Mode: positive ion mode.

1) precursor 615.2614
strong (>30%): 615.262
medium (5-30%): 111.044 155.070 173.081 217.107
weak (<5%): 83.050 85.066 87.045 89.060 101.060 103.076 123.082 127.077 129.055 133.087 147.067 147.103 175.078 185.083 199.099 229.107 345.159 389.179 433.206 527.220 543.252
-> Likely formula C27H44O14 ([M+Na]+, ion C27H44NaO14+). This ion alone may not settle the call. Confidence 0.76. Observed at 4.4 min.
Peak formulas, by exact mass: 615.262 C27H44NaO14+ (precursor); 345.159 C16H25O8+; 199.099 C10H15O4+; 185.083 C9H13O4+; 175.078 C11H11O2+; 147.067 C6H11O4+; 133.087 C6H13O3+; 129.055 C6H9O3+; 127.077 C7H11O2+; 123.082 C8H11O+; 111.044 C6H7O2+; 103.076 C5H11O2+; 101.060 C5H9O2+; 89.060 C4H9O2+; 87.045 C4H7O2+; 83.050 C5H7O+

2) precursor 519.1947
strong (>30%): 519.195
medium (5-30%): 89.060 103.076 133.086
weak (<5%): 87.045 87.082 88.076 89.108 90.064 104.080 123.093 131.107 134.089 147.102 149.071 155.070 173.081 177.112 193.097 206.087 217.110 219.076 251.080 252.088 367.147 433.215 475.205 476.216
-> Neutral losses: CO2 to 475.205. Low-mass fragments fit 123.093 C7H11N2+, 89.108 C4H13N2+, 89.060 C4H9O2+, 88.076 C4H10NO+, 87.045 C4H7O2+. Formula: undetermined. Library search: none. Observed at 4.4 min.

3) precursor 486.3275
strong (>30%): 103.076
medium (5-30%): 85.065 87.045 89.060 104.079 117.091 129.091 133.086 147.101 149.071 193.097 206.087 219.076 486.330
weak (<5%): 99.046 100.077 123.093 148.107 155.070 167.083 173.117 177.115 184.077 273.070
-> [M+NH4]+ of C22H44O10; best candidate, uncertain: C=CCOCCOCCOCCOCCOCCOCCOCCOCCOCCOC. Confidence 0.59. Observed at 4.4 min.
Peak formulas, by exact mass: 486.330 C22H48NO10+ (precursor); 173.117 C9H17O3+; 147.101 C7H15O3+; 133.086 C6H13O3+; 129.091 C7H13O2+; 117.091 C6H13O2+; 103.076 C5H11O2+; 89.060 C4H9O2+; 87.045 C4H7O2+; 85.065 C5H9O+
Chance of each structure for C22H44O10 [M+NH4]+: C=CCOCCOCCOCCOCCOCCOCCOCCOCCOCCOC: 0.59; other: 0.41

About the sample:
Sample origin: Homo sapiens
Acquired on: Q Exactive
Study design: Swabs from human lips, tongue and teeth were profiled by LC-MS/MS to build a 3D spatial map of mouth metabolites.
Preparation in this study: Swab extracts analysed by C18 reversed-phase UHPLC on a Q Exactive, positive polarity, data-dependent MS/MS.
Method: C18 RP-UHPLC, Q Exactive, positive mode
Material: mouth swab
Title: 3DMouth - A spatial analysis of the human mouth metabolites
